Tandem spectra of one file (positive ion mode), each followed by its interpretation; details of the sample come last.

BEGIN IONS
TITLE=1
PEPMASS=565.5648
310.3116 999 C20H40NO+
282.2788 965 C18H36NO+
565.5641 481 precursor
281.2932 303 C18H37N2+
299.3125 252
327.3362 250 C20H43N2O+
309.3275 223 C20H41N2+
283.2833 158
311.3105 97
328.3295 67
300.3087 56
449.2695 50
443.1237 49
266.2934 45
204.1342 43
148.1094 42
209.1192 41
169.1222 40 C10H17O2+
563.4253 40
END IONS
Likely N-[2-(hexadecanoylamino)ethyl]octadecanamide, CCCCCCCCCCCCCCCCCC(=O)NCCNC(=O)CCCCCCCCCCCCCCC or a close isomer (C36H72N2O2, [M+H]+). Observed at 464 s.
Structure candidates for C36H72N2O2 [M+H]+, most likely first: 70% N-[2-(hexadecanoylamino)ethyl]octadecanamide, CCCCCCCCCCCCCCCCCC(=O)NCCNC(=O)CCCCCCCCCCCCCCC; 30% something else

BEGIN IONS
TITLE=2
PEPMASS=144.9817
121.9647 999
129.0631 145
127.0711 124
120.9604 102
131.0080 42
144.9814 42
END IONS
Tentative composition C2H7ClO3P+. Much of the strong signal is not assigned to this ion. Observed at 480 s.

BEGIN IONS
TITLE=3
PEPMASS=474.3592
362.2299 999 C21H32NO4+
474.3559 767 precursor
160.1123 496 C11H14N+
288.2302 301 C19H30NO+
158.0967 181 C11H12N+
363.2390 161 C21H33NO4+•
471.3329 128
206.1203 103
98.9849 98
419.2327 84
222.1115 82 C12H16NO3+
143.0742 66
250.1078 66 C13H16NO4+
316.2254 63 C20H30NO2+
217.1260 62
131.0709 58 C6H11O3+
317.2310 56
216.1730 52 C15H22N+
231.1381 48 C15H19O2+
315.2228 48
362.1109 48
233.1025 47
87.0412 45
415.3470 45
142.0650 43 C10H8N+
260.2013 43 C17H26NO+
289.2114 43
213.0934 41
289.2368 41 C16H33O4+
END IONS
Tentative composition C29H48NO4+. Likely class: Piperidines. Observed at 466 s.

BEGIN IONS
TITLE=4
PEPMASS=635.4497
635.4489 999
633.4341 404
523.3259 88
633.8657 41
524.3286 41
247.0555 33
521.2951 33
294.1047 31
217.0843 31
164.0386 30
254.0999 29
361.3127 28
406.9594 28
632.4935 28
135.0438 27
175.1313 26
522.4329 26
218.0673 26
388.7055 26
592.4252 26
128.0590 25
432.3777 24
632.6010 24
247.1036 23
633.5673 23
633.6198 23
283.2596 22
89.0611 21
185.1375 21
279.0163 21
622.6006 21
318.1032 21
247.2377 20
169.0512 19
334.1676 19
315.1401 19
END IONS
Tentative composition C35H64NaO8+. Another ion of the same compound would help confirm this. Observed at 481 s.

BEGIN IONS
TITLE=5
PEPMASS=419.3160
149.0227 999 C8H5O3+
85.1010 400 C6H13+
127.1481 120 C9H19+
161.1282 52
311.3012 52
89.0567 50
121.0927 50
171.1406 48
401.3761 44
121.0286 43 C7H5O2+
END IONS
Ion C26H43O4+, likely [M+H]+ of C26H42O4; structure open. Likely class: Benzene and substituted derivatives. A better scan would help confirm this. Observed at 469 s.
Structure candidates for C26H42O4 [M+H]+, most likely first: 26% Diisononyl phthalate, CC(C)CCCCCCOC(=O)c1ccccc1C(=O)OCCCCCCC(C)C; 5% Octyl decyl phthalate, CCCCCCCCCCOC(=O)c1ccccc1C(=O)OCCCCCCCC; 4% Dinonyl phthalate, CCCCCCCCCOC(=O)c1ccccc1C(=O)OCCCCCCCCC; 65% something else

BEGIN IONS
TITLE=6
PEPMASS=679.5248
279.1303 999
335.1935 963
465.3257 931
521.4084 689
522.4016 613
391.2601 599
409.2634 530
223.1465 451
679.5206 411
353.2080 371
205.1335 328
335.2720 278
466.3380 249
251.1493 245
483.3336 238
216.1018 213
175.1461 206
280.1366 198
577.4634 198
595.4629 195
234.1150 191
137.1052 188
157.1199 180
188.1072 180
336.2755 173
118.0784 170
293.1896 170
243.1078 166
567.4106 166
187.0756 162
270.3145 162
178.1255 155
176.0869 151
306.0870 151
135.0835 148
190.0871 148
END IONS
Tentative composition C42H72NaO5+. Another ion of the same compound would help confirm this. Much of the strong signal is not assigned to this ion. Observed at 472 s.

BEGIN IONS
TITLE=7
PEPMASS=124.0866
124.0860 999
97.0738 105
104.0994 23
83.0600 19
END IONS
Ion C6H10N3+, likely [M+H]+ of C6H9N3; structure open. Observed at 464 s.

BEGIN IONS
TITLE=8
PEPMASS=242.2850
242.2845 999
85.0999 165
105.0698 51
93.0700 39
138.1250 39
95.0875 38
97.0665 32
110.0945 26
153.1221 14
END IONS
Ion formula C16H36N+; adduct and structure open. Observed at 452 s.

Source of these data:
MS platform: maXis
Study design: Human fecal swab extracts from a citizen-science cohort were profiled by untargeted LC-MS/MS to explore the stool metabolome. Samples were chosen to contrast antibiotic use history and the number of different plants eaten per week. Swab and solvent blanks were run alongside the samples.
Run type: blank
Data set: AMG 500 09202016
MassIVE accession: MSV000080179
